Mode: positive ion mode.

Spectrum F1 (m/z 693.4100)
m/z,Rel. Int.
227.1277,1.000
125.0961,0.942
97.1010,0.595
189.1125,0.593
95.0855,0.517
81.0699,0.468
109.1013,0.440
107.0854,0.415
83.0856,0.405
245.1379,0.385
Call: Low-mass fragments fit 109.1013 C8H13+, 107.0854 C8H11+, 97.1010 C7H13+, 95.0855 C7H11+, 83.0856 C6H11+, 81.0699 C6H9+. Retention 326 s.

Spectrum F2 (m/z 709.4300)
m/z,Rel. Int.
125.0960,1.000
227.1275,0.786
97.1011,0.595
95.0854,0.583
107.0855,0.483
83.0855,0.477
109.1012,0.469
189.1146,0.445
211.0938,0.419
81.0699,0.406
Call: Low-mass fragments fit 109.1012 C8H13+, 107.0855 C8H11+, 97.1011 C7H13+, 95.0854 C7H11+, 83.0855 C6H11+, 81.0699 C6H9+. Retention 326 s.

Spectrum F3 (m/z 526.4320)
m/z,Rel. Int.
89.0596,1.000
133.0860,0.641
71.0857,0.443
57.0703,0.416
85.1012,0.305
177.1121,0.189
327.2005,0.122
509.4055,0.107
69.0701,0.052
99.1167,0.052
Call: [M+NH4]+ of C27H56O8; a weak lead is CCCCCCCCCCCCCOCCOCCOCCOCCOCCOCCOCCO or something close to it. Likely class: Organooxygen compounds. Retention 326 s.
Assigned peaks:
- 509.4055 C27H57O8+ loss of NH3
- 327.2005 C14H31O8+
- 99.1167 C7H15+
- 85.1012 C6H13+
- 71.0857 C5H11+
- 69.0701 C5H9+
- 57.0703 C4H9+
Structure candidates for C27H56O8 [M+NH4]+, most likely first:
- CCCCCCCCCCCCCOCCOCCOCCOCCOCCOCCOCCO (68%)
- CC(C)CCCCCCCCCCOCCOCCOCCOCCOCCOCCOCCO (4%)
- not listed (28%)

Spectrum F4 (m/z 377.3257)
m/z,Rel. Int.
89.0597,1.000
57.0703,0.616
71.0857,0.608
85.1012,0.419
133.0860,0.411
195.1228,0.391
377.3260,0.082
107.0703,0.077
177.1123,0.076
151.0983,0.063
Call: Likely formula C21H44O5 ([M+H]+, ion C21H45O5+). Retention 327 s.
Assigned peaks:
- 377.3260 precursor
- 195.1228 C8H19O5+
- 107.0703 C4H11O3+
- 85.1012 C6H13+
- 71.0857 C5H11+
- 57.0703 C4H9+
Structure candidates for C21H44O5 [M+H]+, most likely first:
- 2-[2-[2-(2-tridecoxyethoxy)ethoxy]ethoxy]ethanol, CCCCCCCCCCCCCOCCOCCOCCOCCO (44%)
- not listed (56%)

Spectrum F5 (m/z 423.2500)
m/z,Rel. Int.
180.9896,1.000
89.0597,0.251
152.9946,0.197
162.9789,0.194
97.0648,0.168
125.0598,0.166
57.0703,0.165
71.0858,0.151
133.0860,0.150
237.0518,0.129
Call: [M+H]+ of C20H39O7P; a weak lead is dibutyl 2-dibutoxyphosphorylbutanedioate, CCCCOC(=O)CC(C(=O)OCCCC)P(=O)(OCCCC)OCCCC or something close to it. Retention 327 s.
Assigned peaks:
- 237.0518 C8H14O6P+
- 180.9896 C4H6O6P+
- 162.9789 C4H4O5P+
- 152.9946 C3H6O5P+
- 133.0860 C6H13O3+
- 125.0598 C7H9O2+
- 97.0648 C6H9O+
- 89.0597 C4H9O2+
- 71.0858 C5H11+
- 57.0703 C4H9+
Structure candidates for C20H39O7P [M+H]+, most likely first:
- dibutyl 2-dibutoxyphosphorylbutanedioate, CCCCOC(=O)CC(C(=O)OCCCC)P(=O)(OCCCC)OCCCC (38%)
- (1,4-dioctoxy-1,4-dioxobutan-2-yl)phosphonic acid, CCCCCCCCOC(=O)CC(C(=O)OCCCCCCCC)P(=O)(O)O (11%)
- 2-dioctoxyphosphorylbutanedioic acid, CCCCCCCCOP(=O)(OCCCCCCCC)C(CC(=O)O)C(=O)O (3%)
- not listed (48%)

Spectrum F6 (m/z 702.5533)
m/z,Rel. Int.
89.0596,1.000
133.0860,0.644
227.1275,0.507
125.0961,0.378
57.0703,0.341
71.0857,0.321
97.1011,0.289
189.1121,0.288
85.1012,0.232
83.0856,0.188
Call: Low-mass fragments fit 97.1011 C7H13+, 89.0596 C4H9O2+, 85.1012 C6H13+, 83.0856 C6H11+, 71.0857 C5H11+, 57.0703 C4H9+. Candidate ion formulas, none certain: C39H76NO9+, score 0.36. Retention 327 s.

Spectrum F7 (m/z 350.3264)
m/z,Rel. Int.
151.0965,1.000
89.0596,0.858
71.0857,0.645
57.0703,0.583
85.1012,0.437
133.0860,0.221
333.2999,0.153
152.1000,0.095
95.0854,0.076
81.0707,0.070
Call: [M+NH4]+ of C19H40O4; a weak lead is 2-[2-(2-tridecoxyethoxy)ethoxy]ethanol, CCCCCCCCCCCCCOCCOCCOCCO or something close to it. Likely class: Organooxygen compounds. Retention 327 s.
Assigned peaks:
- 333.2999 C19H41O4+ loss of NH3
- 151.0965 C6H15O4+
- 95.0854 C7H11+
- 85.1012 C6H13+
- 81.0707 C6H9+
- 71.0857 C5H11+
- 57.0703 C4H9+
Structure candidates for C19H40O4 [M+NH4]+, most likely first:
- 2-[2-(2-tridecoxyethoxy)ethoxy]ethanol, CCCCCCCCCCCCCOCCOCCOCCO (58%)
- 2-[2-[2-(11-methyldodecoxy)ethoxy]ethoxy]ethanol, CC(C)CCCCCCCCCCOCCOCCOCCO (7%)
- not listed (35%)

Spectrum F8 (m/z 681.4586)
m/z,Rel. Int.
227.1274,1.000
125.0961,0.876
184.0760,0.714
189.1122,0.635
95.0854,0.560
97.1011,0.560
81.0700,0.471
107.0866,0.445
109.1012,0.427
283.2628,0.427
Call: Low-mass fragments fit 109.1012 C8H13+, 107.0866 C8H11+, 97.1011 C7H13+, 95.0854 C7H11+, 81.0700 C6H9+. Retention 327 s.

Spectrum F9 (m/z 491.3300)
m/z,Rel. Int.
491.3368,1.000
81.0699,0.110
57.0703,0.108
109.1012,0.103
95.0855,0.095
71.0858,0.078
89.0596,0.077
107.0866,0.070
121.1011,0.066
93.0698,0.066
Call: Low-mass fragments fit 109.1012 C8H13+, 107.0866 C8H11+, 95.0855 C7H11+, 93.0698 C7H9+, 89.0596 C4H9O2+, 81.0699 C6H9+, 71.0858 C5H11+, 57.0703 C4H9+. Retention 328 s.

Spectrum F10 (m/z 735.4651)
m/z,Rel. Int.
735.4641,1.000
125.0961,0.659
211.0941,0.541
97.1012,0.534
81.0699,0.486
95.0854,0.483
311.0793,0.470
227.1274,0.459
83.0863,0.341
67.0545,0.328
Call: Low-mass fragments fit 97.1012 C7H13+, 95.0854 C7H11+, 83.0863 C6H11+, 81.0699 C6H9+, 67.0545 C5H7+. Retention 328 s.

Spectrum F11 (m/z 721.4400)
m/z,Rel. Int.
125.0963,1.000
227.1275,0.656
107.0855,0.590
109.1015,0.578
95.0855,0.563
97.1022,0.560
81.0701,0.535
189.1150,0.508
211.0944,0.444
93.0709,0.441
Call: Low-mass fragments fit 109.1015 C8H13+, 107.0855 C8H11+, 97.1022 C7H13+, 95.0855 C7H11+, 93.0709 C7H9+, 81.0701 C6H9+. Retention 328 s.

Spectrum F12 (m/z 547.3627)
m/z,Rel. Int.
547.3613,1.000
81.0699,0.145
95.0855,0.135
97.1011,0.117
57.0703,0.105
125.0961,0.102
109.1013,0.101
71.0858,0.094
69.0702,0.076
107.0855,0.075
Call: Likely formula C30H52O7 ([M+Na]+, ion C30H52NaO7+). A better scan would help confirm this. Retention 328 s.
Assigned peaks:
- 547.3613 precursor
- 109.1013 C8H13+
- 107.0855 C8H11+
- 97.1011 C7H13+
- 95.0855 C7H11+
- 81.0699 C6H9+
- 71.0858 C5H11+
- 69.0702 C5H9+
- 57.0703 C4H9+

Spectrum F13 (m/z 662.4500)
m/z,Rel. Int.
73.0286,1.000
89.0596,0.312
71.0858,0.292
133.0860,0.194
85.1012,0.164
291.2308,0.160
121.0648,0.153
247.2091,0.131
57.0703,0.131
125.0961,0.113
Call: Likely formula C34H60O11 ([M+NH4]+, ion C34H64NO11+). Retention 328 s.
Assigned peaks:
- 291.2308 C19H31O2+
- 133.0860 C6H13O3+
- 121.0648 C8H9O+
- 89.0596 C4H9O2+
- 85.1012 C6H13+
- 73.0286 C3H5O2+
- 71.0858 C5H11+
- 57.0703 C4H9+

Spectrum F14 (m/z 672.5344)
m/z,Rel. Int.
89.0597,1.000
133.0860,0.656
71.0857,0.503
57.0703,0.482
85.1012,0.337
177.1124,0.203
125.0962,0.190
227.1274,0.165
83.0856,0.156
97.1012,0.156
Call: [M+NH4]+ of C38H70O8; a weak lead is CCCCCCCCCCCCCCCCCCc1ccc(OCCOCCOCCOCCOCCOCCOCCO)cc1 or something close to it. Retention 328 s.
Assigned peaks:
- 227.1274 C12H19O4+
- 97.1012 C7H13+
- 85.1012 C6H13+
- 83.0856 C6H11+
- 71.0857 C5H11+
- 57.0703 C4H9+
Structure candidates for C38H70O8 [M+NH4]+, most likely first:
- CCCCCCCCCCCCCCCCCCc1ccc(OCCOCCOCCOCCOCCOCCOCCO)cc1 (26%)
- CCCCCCCCCOCCOCCOCCOCCOCCOCCOCCOc1ccc(CCCCCCCCC)cc1 (in silico) (5%)
- not listed (69%)

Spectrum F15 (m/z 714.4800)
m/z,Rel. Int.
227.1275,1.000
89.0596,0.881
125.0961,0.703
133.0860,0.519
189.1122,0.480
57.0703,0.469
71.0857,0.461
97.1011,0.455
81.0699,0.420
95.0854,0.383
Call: Low-mass fragments fit 97.1011 C7H13+, 95.0854 C7H11+, 89.0596 C4H9O2+, 81.0699 C6H9+, 71.0857 C5H11+, 57.0703 C4H9+. Candidate ion formulas, none certain: C38H68NO11+, score 0.15. Retention 329 s.

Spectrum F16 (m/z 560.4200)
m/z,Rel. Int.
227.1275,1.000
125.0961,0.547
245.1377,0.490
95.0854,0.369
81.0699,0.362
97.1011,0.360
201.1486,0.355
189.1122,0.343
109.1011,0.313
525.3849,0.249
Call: Likely formula C30H54O8 ([M+NH4]+, ion C30H58NO8+). A better scan would help confirm this. Retention 329 s.
Assigned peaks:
- 245.1377 C12H21O5+
- 227.1275 C12H19O4+
- 201.1486 C11H21O3+
- 189.1122 C9H17O4+
- 109.1011 C8H13+
- 97.1011 C7H13+
- 95.0854 C7H11+
- 81.0699 C6H9+

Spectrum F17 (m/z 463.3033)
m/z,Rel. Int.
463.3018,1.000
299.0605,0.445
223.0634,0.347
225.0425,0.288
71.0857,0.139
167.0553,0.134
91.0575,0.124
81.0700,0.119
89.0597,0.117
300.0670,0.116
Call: Reads as siloxane background ion. Retention 329 s.

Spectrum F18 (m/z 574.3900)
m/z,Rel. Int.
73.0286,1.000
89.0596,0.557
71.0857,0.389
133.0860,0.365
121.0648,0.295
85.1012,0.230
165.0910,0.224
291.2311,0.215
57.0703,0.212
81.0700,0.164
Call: [M+NH4]+ of C30H52O9; a weak lead is CCCCCCCCCc1ccc(OCCOCCOCCOCCOCCOCCOCCC(=O)O)cc1 or something close to it. Retention 329 s.
Assigned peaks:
- 291.2311 C19H31O2+
- 165.0910 C10H13O2+
- 133.0860 C6H13O3+
- 121.0648 C8H9O+
- 89.0596 C4H9O2+
- 85.1012 C6H13+
- 81.0700 C6H9+
- 73.0286 C3H5O2+
- 71.0857 C5H11+
- 57.0703 C4H9+
Structure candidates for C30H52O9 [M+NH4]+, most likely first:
- CCCCCCCCCc1ccc(OCCOCCOCCOCCOCCOCCOCCC(=O)O)cc1 (21%)
- CCCCCCCCCc1ccc(OCCOCCOCCOCCOCCOCCOCCOC=O)cc1 (in silico) (5%)
- not listed (74%)

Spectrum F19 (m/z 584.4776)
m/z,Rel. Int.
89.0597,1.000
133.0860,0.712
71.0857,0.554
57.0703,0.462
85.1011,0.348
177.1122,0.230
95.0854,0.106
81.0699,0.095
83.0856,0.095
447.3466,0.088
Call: Tentative composition C30H66NO9+. A better scan would help confirm this. Retention 329 s.
Assigned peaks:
- 177.1122 C8H17O4+
- 133.0860 C6H13O3+
- 95.0854 C7H11+
- 89.0597 C4H9O2+
- 85.1011 C6H13+
- 83.0856 C6H11+
- 81.0699 C6H9+
- 71.0857 C5H11+
- 57.0703 C4H9+
Structure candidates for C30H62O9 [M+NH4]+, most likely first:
- CCCCCCCCCCCCCCOCCOCCOCCOCCOCCOCCOCCOCCO (37%)
- not listed (63%)

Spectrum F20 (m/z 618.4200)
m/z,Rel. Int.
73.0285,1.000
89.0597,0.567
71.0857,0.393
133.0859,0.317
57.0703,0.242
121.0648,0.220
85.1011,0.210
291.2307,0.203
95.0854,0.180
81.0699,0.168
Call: Tentative composition C32H60NO10+. Retention 330 s.
Assigned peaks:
- 291.2307 C19H31O2+
- 133.0859 C6H13O3+
- 121.0648 C8H9O+
- 95.0854 C7H11+
- 89.0597 C4H9O2+
- 85.1011 C6H13+
- 81.0699 C6H9+
- 73.0285 C3H5O2+
- 71.0857 C5H11+
- 57.0703 C4H9+
Structure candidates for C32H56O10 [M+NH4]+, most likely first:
- CCCCCCCCCc1ccc(OCCOCCOCCOCCOCCOCCOCCOCCOC=O)cc1 (in silico) (10%)
- CCCCCCCCCc1ccc(OCCOCCOCCOCCOCCOCCOCCOCCC(=O)O)cc1 (4%)
- not listed (86%)

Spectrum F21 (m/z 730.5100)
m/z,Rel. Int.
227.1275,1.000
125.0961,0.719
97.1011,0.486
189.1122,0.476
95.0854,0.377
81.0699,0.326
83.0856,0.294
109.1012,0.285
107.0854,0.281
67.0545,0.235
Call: Tentative composition C39H72NO11+. Retention 330 s.
Assigned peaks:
- 227.1275 C12H19O4+
- 189.1122 C9H17O4+
- 109.1012 C8H13+
- 107.0854 C8H11+
- 97.1011 C7H13+
- 95.0854 C7H11+
- 83.0856 C6H11+
- 81.0699 C6H9+
- 67.0545 C5H7+

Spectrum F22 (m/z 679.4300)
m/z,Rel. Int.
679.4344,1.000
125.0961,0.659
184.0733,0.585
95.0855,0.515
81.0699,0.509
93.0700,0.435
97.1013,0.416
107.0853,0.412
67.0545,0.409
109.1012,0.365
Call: Low-mass fragments fit 109.1012 C8H13+, 107.0853 C8H11+, 97.1013 C7H13+, 95.0855 C7H11+, 93.0700 C7H9+, 81.0699 C6H9+, 67.0545 C5H7+. Retention 330 s.

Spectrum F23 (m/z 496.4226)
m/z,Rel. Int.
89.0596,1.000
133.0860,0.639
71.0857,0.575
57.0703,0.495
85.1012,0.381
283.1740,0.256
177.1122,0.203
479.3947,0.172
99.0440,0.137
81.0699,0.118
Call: [M+NH4]+ of C26H54O7; a weak lead is 3,6,9,12,15,18-Hexaoxadotriacontan-1-ol, CCCCCCCCCCCCCCOCCOCCOCCOCCOCCOCCO or something close to it. Likely class: Organooxygen compounds. Retention 330 s.
Assigned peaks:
- 479.3947 C26H55O7+ loss of NH3
- 283.1740 C12H27O7+
- 99.0440 C5H7O2+
- 85.1012 C6H13+
- 81.0699 C6H9+
- 71.0857 C5H11+
- 57.0703 C4H9+
Structure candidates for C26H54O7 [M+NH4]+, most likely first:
- 3,6,9,12,15,18-Hexaoxadotriacontan-1-ol, CCCCCCCCCCCCCCOCCOCCOCCOCCOCCOCCO (64%)
- not listed (36%)

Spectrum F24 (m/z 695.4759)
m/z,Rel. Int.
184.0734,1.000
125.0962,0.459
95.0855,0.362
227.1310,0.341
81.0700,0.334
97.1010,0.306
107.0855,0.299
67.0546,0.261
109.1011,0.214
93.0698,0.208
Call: Low-mass fragments fit 109.1011 C8H13+, 107.0855 C8H11+, 97.1010 C7H13+, 95.0855 C7H11+, 93.0698 C7H9+, 81.0700 C6H9+, 67.0546 C5H7+. Retention 331 s.

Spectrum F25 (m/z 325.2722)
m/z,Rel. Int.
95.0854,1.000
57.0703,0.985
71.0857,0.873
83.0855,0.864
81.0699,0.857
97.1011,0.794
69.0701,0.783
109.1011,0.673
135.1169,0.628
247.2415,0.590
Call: Tentative composition C20H37O3+. A better scan would help confirm this. Retention 331 s.
Assigned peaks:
- 247.2415 C18H31+ loss of C2H6O3
- 135.1169 C10H15+
- 109.1011 C8H13+
- 97.1011 C7H13+
- 95.0854 C7H11+
- 83.0855 C6H11+
- 81.0699 C6H9+
- 71.0857 C5H11+
- 69.0701 C5H9+
- 57.0703 C4H9+

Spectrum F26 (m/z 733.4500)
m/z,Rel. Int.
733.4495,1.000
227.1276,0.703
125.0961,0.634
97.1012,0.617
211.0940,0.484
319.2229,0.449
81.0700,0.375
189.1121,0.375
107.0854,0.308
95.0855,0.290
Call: Low-mass fragments fit 107.0854 C8H11+, 97.1012 C7H13+, 95.0855 C7H11+, 81.0700 C6H9+. Retention 331 s.

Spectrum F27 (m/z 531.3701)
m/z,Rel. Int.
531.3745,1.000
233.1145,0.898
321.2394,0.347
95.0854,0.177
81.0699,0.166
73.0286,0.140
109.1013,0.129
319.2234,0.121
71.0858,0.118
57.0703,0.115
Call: Tentative composition C28H52NO8+. The selected precursor is its M+1 isotope peak. Retention 331 s.

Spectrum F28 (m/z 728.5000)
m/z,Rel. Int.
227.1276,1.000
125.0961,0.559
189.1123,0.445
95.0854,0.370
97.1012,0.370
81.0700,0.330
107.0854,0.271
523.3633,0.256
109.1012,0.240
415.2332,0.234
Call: Tentative composition C39H70NO11+. Retention 332 s.
Assigned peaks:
- 523.3633 C30H51O7+
- 415.2332 C21H35O8+
- 227.1276 C12H19O4+
- 189.1123 C9H17O4+
- 109.1012 C8H13+
- 107.0854 C8H11+
- 97.1012 C7H13+
- 95.0854 C7H11+
- 81.0700 C6H9+

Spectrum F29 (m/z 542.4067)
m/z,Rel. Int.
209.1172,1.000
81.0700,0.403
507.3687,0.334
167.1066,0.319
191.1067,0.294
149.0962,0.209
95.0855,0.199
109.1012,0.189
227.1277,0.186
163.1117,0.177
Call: Precursor loses H2O + NH3 to 507.3687. Low-mass fragments fit 109.1012 C8H13+, 95.0855 C7H11+, 81.0700 C6H9+. Candidate ion formulas, none certain: C30H56NO7+, score 0.39. Retention 332 s.

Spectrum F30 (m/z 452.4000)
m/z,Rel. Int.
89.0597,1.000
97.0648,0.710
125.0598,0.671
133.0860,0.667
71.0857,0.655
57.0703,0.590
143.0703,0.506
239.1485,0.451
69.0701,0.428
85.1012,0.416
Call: Low-mass fragments fit 89.0597 C4H9O2+, 85.1012 C6H13+, 71.0857 C5H11+, 69.0701 C5H9+, 57.0703 C4H9+. Retention 332 s.

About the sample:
Organism: Homo sapiens
Mass spectrometer: Q Exactive
Preparation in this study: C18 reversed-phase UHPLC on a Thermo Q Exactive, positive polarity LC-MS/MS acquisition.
Run details: method: C18 RP-UHPLC, positive mode, Q Exactive; material: feces
Dataset: ONR HumanStudy
